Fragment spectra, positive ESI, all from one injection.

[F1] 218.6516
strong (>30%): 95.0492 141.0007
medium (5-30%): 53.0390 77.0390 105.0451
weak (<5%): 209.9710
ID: Not annotated. Elutes at 9.3 min. Energy setting: 30.

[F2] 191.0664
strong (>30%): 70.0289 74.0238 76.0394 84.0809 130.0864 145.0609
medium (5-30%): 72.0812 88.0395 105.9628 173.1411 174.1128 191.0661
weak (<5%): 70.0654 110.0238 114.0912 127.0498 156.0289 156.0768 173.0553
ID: Tentatively H-ASP(GLY-OH)-OH, NC(CC(=O)NCC(=O)O)C(=O)O (C6H10N2O5, [M+H]+). Elutes at 9.5 min. Energy setting: 30.
Peaks: 70.0289 C3H4NO+ (C3H7NO4 lost) | 72.0812 C4H10N+ (C2HNO5 lost) | 74.0238 C2H4NO2+ (C4H7NO3 lost) | 76.0394 C2H6NO2+ (C4H5NO3 lost) | 84.0809 C5H10N+ (CHNO5 lost) | 88.0395 C3H6NO2+ (C3H5NO3 lost) | 110.0238 C5H4NO2+ (CH7NO3 lost) | 145.0609 C5H9N2O3+ (CH2O2 lost) | 156.0289 C6H6NO4+ (H2O + NH3 lost) | 191.0661 C6H11N2O5+ precursor
Chance of each structure for C6H10N2O5 [M+H]+: H-ASP(GLY-OH)-OH, NC(CC(=O)NCC(=O)O)C(=O)O, p=52% | NC(CC(=O)O)C(=O)NCC(=O)O, p=8% | not listed, p=40%

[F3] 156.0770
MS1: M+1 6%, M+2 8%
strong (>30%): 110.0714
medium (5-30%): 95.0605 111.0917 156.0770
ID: Likely histidine, NC(Cc1c[nH]cn1)C(=O)O (C6H9N3O2, [M+H]+). Class: Carboxylic acids and derivatives. Elutes at 10.1 min. Energy setting: 30.
Peaks: 95.0605 C5H7N2+ (CH3NO2 lost) | 110.0714 C5H8N3+ histidine immonium | 156.0770 C6H10N3O2+ precursor
Chance of each structure for C6H9N3O2 [M+H]+: histidine, NC(Cc1c[nH]cn1)C(=O)O, p=90% | not listed, p=10%

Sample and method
Organism: Arabidopsis thaliana
Mass spectrometer: Thermo Q Exactive HF hybrid Orbitrap
Run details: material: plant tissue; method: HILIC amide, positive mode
Title: Arabidopsis Nit1 knockout metabolomics
Accession: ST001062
